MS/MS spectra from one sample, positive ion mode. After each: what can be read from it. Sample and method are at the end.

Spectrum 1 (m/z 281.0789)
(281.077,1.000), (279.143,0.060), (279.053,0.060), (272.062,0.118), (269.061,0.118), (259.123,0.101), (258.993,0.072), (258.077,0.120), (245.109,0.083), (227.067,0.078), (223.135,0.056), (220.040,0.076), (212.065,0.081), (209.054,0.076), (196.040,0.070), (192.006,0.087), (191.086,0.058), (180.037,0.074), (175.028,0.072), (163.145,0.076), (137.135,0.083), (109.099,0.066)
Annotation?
Ion formula probably C15H14NaO4+. This scan alone may not settle the call. RT = 7.1 min

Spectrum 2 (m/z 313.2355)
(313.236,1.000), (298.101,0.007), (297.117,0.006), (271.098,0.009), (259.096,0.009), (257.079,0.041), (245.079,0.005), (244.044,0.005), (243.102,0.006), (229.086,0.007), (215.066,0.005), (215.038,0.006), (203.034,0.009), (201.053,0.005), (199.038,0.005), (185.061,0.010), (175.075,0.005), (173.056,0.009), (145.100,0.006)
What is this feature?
Ion formula probably C16H34NaO4+. Another ion of the same compound would help confirm this. RT = 6.8 min

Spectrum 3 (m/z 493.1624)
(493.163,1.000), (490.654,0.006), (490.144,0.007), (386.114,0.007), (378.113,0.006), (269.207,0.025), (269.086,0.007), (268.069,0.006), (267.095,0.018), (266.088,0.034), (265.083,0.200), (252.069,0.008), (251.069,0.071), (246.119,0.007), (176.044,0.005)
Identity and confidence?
C29H26NaO6+; most likely C29H26O6 as [M+Na]+. No structure assigned. RT = 6.7 min

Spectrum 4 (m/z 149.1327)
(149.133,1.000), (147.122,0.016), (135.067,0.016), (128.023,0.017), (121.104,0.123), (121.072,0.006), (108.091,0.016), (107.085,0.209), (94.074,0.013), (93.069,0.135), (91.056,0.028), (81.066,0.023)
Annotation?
Losses from the precursor: C3H6 to 107.085, C4H8 to 93.069. Composition C11H17+; not identified further. This scan alone may not settle the call. RT = 6.9 min

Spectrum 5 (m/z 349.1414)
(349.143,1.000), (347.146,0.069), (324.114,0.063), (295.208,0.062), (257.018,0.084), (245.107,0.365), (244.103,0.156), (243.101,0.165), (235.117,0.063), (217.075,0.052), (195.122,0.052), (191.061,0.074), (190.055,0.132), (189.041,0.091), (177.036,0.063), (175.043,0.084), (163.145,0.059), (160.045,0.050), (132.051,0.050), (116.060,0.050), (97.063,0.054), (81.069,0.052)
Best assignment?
Fragments with one fitting formula: 81.069 C6H9+. RT = 7.1 min

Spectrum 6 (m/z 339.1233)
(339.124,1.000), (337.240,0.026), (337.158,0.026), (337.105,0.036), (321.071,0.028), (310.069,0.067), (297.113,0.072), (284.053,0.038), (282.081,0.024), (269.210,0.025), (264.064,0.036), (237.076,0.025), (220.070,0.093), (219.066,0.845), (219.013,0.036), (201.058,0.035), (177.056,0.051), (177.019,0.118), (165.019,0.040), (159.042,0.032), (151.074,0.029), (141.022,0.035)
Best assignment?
C20H19O5+; most likely C20H18O5 as [M+H]+. No structure assigned. This scan alone may not settle the call. RT = 6.7 min

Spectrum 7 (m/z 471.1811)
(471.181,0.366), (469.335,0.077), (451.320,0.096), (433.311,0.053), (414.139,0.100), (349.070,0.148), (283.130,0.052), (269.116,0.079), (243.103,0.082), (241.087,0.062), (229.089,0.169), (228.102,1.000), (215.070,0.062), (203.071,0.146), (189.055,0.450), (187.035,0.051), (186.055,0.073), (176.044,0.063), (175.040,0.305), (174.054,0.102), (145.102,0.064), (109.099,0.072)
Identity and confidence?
Ion formula probably C29H27O6+. This scan alone may not settle the call. RT = 7.3 min

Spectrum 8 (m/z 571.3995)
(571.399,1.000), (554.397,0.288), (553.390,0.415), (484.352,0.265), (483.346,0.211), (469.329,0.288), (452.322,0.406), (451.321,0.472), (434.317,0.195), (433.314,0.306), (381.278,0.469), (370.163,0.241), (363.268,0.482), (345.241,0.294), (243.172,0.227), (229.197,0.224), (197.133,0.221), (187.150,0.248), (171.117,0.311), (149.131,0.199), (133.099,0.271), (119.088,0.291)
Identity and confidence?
Composition C35H55O6+; not identified further. RT = 7.2 min

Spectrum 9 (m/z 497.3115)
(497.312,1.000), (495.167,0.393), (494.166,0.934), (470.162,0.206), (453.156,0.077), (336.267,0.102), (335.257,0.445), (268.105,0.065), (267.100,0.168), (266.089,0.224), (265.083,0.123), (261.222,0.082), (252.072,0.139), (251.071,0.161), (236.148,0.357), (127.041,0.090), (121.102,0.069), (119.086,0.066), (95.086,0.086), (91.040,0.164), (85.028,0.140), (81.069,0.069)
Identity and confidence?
Losses from the precursor: C6H10O5 to 335.257. Ion formula probably C27H45O8+. This scan alone may not settle the call. RT = 6.8 min

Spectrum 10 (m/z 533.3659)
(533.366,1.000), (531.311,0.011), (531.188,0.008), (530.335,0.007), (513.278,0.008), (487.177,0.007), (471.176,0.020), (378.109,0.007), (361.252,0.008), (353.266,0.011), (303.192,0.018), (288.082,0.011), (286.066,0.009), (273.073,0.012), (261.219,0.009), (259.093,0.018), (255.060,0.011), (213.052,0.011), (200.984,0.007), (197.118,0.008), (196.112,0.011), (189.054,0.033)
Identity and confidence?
Ion formula probably C26H54NaO9+. Another ion of the same compound would help confirm this. RT = 6.9 min

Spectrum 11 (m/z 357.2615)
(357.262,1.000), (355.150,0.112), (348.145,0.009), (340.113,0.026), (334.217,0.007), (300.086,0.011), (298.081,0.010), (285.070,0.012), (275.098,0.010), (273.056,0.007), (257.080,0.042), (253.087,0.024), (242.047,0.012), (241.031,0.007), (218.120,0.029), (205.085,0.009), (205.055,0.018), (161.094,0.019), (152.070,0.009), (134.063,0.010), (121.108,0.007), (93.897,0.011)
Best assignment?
Ion formula probably C18H38NaO5+. Another ion of the same compound would help confirm this. RT = 7.0 min

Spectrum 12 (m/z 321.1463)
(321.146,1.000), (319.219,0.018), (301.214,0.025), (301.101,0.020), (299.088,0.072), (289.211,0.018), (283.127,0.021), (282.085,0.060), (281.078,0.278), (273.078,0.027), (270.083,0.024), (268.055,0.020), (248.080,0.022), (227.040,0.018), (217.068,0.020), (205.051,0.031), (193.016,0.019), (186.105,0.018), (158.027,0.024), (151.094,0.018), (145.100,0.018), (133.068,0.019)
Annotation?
Composition C19H22NaO3+; not identified further. Another ion of the same compound would help confirm this. RT = 7.2 min

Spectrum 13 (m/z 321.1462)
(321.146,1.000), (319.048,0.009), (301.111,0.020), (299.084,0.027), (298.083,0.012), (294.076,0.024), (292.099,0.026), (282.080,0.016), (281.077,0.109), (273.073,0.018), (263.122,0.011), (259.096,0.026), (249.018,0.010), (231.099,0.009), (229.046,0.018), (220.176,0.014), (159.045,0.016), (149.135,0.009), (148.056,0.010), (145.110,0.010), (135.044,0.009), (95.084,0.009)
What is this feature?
Composition C19H22NaO3+; not identified further. Another ion of the same compound would help confirm this. RT = 7.2 min

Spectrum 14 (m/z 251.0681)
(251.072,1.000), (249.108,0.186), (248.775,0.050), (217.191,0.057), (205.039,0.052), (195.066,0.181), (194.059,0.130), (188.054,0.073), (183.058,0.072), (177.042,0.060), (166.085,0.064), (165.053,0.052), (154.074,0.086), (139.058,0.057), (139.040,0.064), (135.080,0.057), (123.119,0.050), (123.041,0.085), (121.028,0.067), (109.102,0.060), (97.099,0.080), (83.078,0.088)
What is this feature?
Fragments with one fitting formula: 121.028 C7H5O2+. RT = 7.1 min

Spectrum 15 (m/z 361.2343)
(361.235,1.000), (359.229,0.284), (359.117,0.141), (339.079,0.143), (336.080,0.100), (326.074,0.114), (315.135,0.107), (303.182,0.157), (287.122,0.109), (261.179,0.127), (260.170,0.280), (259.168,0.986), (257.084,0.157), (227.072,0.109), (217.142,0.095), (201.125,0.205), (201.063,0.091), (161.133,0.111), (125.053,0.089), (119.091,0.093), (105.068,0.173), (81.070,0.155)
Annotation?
Ion formula probably C20H34NaO4+. RT = 6.5 min

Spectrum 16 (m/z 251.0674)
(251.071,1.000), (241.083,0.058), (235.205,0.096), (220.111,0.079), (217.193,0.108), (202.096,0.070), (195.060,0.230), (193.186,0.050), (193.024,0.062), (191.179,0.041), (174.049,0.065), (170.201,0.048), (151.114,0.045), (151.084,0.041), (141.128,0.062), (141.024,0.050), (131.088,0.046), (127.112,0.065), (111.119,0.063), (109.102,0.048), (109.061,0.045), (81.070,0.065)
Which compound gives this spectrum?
Fragments with one fitting formula: 127.112 C8H15O+, 81.070 C6H9+. RT = 6.5 min

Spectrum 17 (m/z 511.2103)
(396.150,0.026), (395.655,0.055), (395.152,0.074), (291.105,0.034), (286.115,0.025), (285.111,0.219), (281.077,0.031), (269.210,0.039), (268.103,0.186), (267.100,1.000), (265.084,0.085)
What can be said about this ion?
Ion formula probably C30H32NaO6+. RT = 6.6 min

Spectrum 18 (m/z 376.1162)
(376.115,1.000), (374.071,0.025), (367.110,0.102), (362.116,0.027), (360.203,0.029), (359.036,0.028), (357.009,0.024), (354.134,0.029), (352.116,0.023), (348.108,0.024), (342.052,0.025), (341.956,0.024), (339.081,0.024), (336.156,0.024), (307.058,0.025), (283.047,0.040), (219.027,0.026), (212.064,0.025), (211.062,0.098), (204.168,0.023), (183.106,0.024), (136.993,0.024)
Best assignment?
Ion formula probably C20H19NNaO5+. This scan alone may not settle the call. RT = 6.5 min

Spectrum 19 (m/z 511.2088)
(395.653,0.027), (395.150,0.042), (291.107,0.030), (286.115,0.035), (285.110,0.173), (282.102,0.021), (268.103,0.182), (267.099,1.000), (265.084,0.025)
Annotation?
Ion formula probably C30H32NaO6+. RT = 6.6 min

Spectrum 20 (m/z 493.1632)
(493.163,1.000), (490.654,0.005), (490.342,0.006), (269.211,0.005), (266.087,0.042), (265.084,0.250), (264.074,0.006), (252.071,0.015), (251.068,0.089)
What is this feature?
C29H26NaO6+; most likely C29H26O6 as [M+Na]+. No structure assigned. Likely class: Coumarins and derivatives. RT = 6.7 min

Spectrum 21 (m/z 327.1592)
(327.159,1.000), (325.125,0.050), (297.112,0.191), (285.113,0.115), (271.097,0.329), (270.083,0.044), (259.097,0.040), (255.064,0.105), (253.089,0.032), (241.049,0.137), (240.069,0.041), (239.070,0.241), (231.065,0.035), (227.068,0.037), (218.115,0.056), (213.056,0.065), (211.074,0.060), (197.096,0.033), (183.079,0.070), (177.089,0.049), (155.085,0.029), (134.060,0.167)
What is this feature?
Losses from the precursor: C3H6 to 285.113, C4H8 to 271.097, C5H8 to 259.097. C20H23O4+; most likely C20H22O4 as [M+H]+. No structure assigned. RT = 6.9 min.
Structure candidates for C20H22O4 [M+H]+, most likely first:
  Dentatin, C=CC(C)(C)c1c2c(c(OC)c3ccc(=O)oc13)C=CC(C)(C)O2 (29%)
  C=CC(C)(C)c1c(OC)c2c(c3ccc(=O)oc13)OC(C)(C)C=C2 (17%)
  other (54%)

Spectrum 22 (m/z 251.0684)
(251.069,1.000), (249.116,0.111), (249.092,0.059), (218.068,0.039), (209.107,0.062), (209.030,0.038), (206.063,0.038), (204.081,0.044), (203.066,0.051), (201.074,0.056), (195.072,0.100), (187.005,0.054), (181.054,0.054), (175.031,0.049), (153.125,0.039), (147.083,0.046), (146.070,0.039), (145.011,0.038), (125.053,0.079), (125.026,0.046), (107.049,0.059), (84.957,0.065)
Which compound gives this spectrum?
Losses from the precursor: CH4S to 203.066. Fragments with one fitting formula: 107.049 C7H7O+. RT = 7.0 min

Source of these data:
Source: Citrus sinensis
MS platform: maXis 4G
Preparation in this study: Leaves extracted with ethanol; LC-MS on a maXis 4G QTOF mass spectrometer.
Sample: extract: ethanol; material: leaf; method: maXis 4G LC-MS
Dataset: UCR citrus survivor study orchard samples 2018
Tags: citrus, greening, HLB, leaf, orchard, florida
